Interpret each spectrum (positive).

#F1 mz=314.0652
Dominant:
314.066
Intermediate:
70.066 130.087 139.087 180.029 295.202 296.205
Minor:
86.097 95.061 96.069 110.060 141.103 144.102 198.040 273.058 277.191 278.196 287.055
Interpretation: Ion formula probably C16H12NO6+. Possibly formed in the source. RT = 8.0 min

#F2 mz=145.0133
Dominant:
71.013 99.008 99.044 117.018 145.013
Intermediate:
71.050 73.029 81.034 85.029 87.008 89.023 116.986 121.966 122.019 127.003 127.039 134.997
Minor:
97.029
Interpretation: Ion C5H5O5+, likely [M+H]+ of C5H4O5; structure open. RT = 7.6 min.
Fragment ions: 71.013 = C3H3O2+ loss of C2H2O3 | 73.029 = C3H5O2+ loss of C2O3 | 87.008 = C3H3O3+ loss of C2H2O2 | 89.023 = C3H5O3+ loss of C2O2 | 99.008 = C4H3O3+ loss of CH2O2 | 117.018 = C4H5O4+ loss of CO | 127.003 = C5H3O4+ loss of H2O | 145.013 = C5H5O5+ (precursor)

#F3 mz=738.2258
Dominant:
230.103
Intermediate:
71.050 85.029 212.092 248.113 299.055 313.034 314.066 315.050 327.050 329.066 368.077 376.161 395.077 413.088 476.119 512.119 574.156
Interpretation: Ion C33H40NO18+, likely [M+H]+ of C33H39NO18; structure open. RT = 8.0 min.
Fragment ions: 71.050 = C4H7O+ | 85.029 = C4H5O2+ | 212.092 = C10H14NO4+ | 230.103 = C10H16NO5+ | 248.113 = C10H18NO6+ | 299.055 = C16H11O6+ | 313.034 = C16H9O7+ | 314.066 = C16H12NO6+ | 315.050 = C16H11O7+ | 327.050 = C17H11O7+ | 329.066 = C17H13O7+ | 368.077 = C19H14NO7+ | 376.161 = C16H26NO9+ | 395.077 = C21H15O8+ | 413.088 = C21H17O9+ | 476.119 = C22H22NO11+ | 512.119 = C25H22NO11+ | 574.156 = C27H28NO13+ loss of C6H12O5

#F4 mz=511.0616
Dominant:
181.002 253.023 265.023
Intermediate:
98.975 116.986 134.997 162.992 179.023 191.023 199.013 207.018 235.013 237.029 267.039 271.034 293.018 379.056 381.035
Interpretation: Unassigned. RT = 7.8 min

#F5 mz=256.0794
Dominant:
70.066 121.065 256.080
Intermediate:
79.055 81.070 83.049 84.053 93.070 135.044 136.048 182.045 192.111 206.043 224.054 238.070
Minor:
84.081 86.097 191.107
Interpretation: Ion formula probably C9H15NNaO6+. Another ion of the same compound would help confirm this. RT = 8.0 min.
Fragment ions: 70.066 = C4H8N+ loss of C5H7NaO6 | 79.055 = C6H7+ loss of C3H8NNaO6 | 81.070 = C6H9+ loss of C3H6NNaO6 | 83.049 = C5H7O+ loss of C4H8NNaO5 | 84.081 = C5H10N+ loss of C4H5NaO6 | 86.097 = C5H12N+ loss of C4H3NaO6 | 93.070 = C7H9+ loss of C2H6NNaO6 | 121.065 = C8H9O+ loss of CH6NNaO5 | 135.044 = C8H7O2+ loss of CH8NNaO4 | 182.045 = C8H8NO4+ loss of CH7NaO2 | 224.054 = C8H11NNaO5+ loss of CH4O | 238.070 = C9H13NNaO5+ loss of H2O | 256.080 = C9H15NNaO6+ (precursor)

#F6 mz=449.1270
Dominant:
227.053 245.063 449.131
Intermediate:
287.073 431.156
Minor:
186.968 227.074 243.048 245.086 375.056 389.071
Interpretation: Precursor loses C6H10O5 to 287.073. RT = 6.1 min

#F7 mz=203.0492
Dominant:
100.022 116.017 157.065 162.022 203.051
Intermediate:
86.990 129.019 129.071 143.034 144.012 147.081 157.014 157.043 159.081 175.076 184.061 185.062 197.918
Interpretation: Precursor loses CH2O2 to 157.043. Low-mass fragments fit 129.071 C10H9+. RT = 7.1 min

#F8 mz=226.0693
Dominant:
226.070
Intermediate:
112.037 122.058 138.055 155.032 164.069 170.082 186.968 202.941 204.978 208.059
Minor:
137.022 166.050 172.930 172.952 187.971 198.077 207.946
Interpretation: Ion formula probably C8H13NNaO5+. This scan alone may not settle the call. RT = 6.1 min.
Fragment ions: 112.037 = C3H7NNaO2+ loss of C5H6O3 | 122.058 = C5H9NNaO+ loss of C3H4O4 | 137.022 = C5H6NaO3+ loss of C3H7NO2 | 138.055 = C7H8NO2+ loss of CH5NaO3 | 155.032 = C5H8NaO4+ loss of C3H5NO | 164.069 = C7H11NNaO2+ loss of CH2O3 | 166.050 = C8H8NO3+ loss of H5NaO2 | 208.059 = C8H11NNaO4+ loss of H2O | 226.070 = C8H13NNaO5+ (precursor)

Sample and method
Source given for the study: Solanum lycopersicum
Mass spectrometer: Q Exactive
Material: soil
Method: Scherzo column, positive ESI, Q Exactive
Extract: methanol-water (1:1)
Study: Tomato Endophyte Positive Mode
Keywords: Tomato, Endophyte
Accession: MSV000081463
